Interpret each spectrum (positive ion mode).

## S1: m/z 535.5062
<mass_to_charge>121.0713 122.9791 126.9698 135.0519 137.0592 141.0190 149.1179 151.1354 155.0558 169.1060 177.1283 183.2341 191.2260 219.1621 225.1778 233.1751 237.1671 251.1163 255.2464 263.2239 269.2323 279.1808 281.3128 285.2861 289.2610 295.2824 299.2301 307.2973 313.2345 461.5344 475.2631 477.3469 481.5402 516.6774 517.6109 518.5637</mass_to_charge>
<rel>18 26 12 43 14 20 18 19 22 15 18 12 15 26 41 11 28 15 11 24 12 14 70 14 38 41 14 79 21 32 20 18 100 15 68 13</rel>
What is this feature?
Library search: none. Formula: undetermined. By mass alone: 149.1179 C7H17O3+, 141.0190 C6H5O4+. Eluted at 71.0 min.

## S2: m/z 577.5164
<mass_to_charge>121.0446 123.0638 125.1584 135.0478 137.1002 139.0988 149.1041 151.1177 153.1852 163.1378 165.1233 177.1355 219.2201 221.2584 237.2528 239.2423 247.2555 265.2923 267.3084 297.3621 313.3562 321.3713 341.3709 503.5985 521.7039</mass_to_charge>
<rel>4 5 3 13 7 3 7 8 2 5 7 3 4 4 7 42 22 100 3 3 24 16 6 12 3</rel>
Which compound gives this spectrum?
Ion formula C37H69O4+; adduct and structure open. A better scan would help confirm this. Much of the strong signal is not assigned to this ion. Eluted at 71.4 min.

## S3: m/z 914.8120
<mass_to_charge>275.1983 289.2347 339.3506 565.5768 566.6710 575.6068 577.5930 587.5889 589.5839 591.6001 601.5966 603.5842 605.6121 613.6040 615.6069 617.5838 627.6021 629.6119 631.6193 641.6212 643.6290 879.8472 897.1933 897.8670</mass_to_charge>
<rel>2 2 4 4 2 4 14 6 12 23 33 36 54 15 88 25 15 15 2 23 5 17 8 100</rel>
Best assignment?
Ion formula probably C58H108NO6+. A better scan would help confirm this. Eluted at 71.1 min.

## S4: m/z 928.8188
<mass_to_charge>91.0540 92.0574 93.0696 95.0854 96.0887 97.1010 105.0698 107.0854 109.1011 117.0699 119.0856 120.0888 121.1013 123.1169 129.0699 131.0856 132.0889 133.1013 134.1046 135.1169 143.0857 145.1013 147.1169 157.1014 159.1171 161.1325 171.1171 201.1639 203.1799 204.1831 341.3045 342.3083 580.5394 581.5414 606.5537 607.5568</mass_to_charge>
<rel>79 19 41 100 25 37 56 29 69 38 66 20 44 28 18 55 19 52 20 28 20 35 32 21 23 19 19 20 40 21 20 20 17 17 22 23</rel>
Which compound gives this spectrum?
Ion formula probably C59H108NO6+. Likely class: Glycerolipids. What was isolated is the M+2 isotope of that ion. Confidence 0.90. Eluted at 71.2 min.

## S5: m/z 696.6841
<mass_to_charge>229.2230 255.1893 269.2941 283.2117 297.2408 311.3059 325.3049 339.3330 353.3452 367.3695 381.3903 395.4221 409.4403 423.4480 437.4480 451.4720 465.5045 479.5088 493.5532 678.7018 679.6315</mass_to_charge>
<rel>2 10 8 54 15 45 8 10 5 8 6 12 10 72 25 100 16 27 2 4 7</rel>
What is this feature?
Ion formula probably C44H90NO4+. Eluted at 71.0 min.

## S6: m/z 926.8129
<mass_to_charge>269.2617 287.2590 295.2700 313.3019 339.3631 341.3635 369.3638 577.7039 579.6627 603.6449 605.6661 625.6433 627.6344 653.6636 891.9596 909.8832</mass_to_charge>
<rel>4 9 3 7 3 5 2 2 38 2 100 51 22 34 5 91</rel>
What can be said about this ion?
Ion formula probably C59H108NO6+. Eluted at 71.2 min.

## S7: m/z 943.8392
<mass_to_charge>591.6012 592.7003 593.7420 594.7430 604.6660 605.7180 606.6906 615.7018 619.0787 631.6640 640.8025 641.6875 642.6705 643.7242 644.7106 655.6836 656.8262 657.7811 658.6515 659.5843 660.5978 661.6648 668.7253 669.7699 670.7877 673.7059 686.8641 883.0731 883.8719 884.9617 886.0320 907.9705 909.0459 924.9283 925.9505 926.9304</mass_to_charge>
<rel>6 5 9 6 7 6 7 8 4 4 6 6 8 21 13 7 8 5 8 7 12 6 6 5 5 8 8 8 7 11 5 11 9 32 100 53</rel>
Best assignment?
Ion formula probably C59H111N2O6+. This ion alone may not settle the call. Much of the strong signal is not assigned to this ion. Eluted at 71.3 min.

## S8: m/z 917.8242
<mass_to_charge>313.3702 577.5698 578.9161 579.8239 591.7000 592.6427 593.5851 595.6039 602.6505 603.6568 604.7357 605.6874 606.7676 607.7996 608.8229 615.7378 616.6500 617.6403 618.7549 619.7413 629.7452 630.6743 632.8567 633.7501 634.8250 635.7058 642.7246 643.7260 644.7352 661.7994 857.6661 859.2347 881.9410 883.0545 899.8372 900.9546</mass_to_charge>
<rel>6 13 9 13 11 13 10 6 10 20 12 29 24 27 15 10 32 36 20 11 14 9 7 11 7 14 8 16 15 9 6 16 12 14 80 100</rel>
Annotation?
Ion formula probably C57H109N2O6+. A better scan would help confirm this. Eluted at 71.1 min.

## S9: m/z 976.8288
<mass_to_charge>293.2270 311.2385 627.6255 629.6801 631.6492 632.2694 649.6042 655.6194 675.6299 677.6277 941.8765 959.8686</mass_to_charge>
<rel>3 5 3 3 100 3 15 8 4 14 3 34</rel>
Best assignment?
Ion formula C63H110NO6+; adduct and structure open. A better scan would help confirm this. Eluted at 71.0 min.

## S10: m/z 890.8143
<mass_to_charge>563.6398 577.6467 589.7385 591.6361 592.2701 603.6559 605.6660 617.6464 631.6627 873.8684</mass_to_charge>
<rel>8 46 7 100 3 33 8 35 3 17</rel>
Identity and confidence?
Ion formula probably C56H108NO6+. Eluted at 71.5 min.

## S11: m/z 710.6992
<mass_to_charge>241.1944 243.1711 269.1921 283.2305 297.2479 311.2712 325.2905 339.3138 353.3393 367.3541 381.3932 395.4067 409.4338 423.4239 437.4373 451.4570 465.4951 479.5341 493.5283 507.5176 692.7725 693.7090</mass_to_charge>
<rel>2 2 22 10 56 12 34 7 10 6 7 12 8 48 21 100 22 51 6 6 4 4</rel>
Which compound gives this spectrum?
Ion formula probably C45H92NO4+. Eluted at 71.4 min.

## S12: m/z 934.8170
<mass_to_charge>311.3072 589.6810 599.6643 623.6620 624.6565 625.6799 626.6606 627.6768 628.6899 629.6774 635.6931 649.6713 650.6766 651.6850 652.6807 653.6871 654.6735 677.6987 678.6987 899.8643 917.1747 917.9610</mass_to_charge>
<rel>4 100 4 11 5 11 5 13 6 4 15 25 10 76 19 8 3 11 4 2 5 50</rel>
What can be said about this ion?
Ion formula probably C61H108NO5+. A better scan would help confirm this. Eluted at 71.5 min.

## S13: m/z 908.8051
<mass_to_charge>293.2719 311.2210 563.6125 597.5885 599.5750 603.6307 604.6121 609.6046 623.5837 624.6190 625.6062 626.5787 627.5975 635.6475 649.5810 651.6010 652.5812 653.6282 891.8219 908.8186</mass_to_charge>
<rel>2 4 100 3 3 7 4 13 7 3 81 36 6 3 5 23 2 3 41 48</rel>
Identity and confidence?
Ion formula probably C59H106NO5+. This ion alone may not settle the call. Eluted at 71.4 min.

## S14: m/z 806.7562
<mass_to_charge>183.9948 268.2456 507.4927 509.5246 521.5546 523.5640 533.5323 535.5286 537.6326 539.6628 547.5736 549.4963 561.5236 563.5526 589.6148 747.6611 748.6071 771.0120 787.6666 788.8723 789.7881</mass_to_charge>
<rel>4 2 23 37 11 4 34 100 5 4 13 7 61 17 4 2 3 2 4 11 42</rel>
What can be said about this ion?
Ion formula probably C51H100NO5+. Eluted at 71.1 min.

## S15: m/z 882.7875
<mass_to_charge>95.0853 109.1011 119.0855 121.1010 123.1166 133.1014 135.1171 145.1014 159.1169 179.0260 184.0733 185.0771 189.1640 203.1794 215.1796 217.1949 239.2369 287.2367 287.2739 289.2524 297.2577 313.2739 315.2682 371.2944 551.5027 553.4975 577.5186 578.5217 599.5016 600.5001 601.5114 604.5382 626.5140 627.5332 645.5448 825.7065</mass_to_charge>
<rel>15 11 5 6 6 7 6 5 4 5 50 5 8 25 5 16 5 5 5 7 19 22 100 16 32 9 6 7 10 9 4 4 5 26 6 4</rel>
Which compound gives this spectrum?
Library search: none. Formula: undetermined. By mass alone: 145.1014 C11H13+, 135.1171 C10H15+, 133.1014 C10H13+, 123.1166 C9H15+, 121.1010 C9H13+, 109.1011 C8H13+, 95.0853 C7H11+. Eluted at 71.0 min.

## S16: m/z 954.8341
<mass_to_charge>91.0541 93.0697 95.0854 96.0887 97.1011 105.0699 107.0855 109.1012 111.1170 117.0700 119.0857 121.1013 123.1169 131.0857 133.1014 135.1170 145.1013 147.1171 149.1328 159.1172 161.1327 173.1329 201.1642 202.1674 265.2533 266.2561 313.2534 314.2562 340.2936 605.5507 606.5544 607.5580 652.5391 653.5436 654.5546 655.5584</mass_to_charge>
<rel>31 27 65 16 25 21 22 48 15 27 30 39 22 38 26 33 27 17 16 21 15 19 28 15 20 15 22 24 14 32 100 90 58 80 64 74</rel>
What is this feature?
Ion formula probably C61H110NO6+. Likely class: Glycerolipids. What was isolated is the M+2 isotope of that ion. Confidence 0.85. Eluted at 71.3 min.

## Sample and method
Organism or sample type: Homo sapiens
Acquired on: LTQ Orbitrap Velos
Time: 12 hours
Material: Calu-3 2B4 cells
Treatment: MERS-CoV delta16 mutant infection
Method: lipidomics, positive mode
Study: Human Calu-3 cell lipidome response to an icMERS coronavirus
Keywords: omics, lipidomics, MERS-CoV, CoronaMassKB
